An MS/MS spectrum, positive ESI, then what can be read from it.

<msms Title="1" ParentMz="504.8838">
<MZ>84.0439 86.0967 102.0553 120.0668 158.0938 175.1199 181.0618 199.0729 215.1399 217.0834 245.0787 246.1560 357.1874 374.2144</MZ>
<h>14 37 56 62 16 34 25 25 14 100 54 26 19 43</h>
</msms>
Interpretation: Fragments with one fitting formula: 120.0668 C4H10NO3+, 102.0553 C4H8NO2+, 86.0967 C5H12N+. Elutes at 3.1 min.

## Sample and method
Organism or sample type: Mus musculus
Instrument: maXis
Study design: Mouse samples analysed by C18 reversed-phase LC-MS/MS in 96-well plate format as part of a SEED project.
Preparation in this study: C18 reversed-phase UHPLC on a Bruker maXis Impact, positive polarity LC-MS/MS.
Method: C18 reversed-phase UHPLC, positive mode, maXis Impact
Data set: SEED - select analysis files
